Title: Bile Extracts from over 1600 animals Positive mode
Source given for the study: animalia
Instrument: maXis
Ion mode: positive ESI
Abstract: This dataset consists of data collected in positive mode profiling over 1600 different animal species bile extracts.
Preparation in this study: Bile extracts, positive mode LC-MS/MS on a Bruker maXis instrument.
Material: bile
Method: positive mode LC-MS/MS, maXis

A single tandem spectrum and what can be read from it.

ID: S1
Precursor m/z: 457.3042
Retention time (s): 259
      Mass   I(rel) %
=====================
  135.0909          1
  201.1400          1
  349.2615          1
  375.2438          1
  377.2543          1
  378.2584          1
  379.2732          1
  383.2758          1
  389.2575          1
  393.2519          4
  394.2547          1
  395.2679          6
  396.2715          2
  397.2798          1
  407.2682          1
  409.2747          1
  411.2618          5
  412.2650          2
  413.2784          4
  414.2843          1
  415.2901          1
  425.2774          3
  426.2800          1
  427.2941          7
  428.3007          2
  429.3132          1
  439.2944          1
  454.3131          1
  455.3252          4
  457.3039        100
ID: Tentative composition C27H41N2O4+. Another ion of the same compound would help confirm this. (p = 0.59).
Fragment ions: 135.0909 C8H11N2+ | 201.1400 C13H17N2+ | 349.2615 C24H33N2+ | 375.2438 C25H31N2O+ | 379.2732 C25H35N2O+ | 389.2575 C26H33N2O+ | 393.2519 C25H33N2O2+ | 395.2679 C25H35N2O2+ | 407.2682 C26H35N2O2+ | 411.2618 C25H35N2O3+ | 413.2784 C25H37N2O3+ | 425.2774 C26H37N2O3+ | 427.2941 C26H39N2O3+ | 429.3132 C26H41N2O3+ | 439.2944 C27H39N2O3+ | 457.3039 precursor
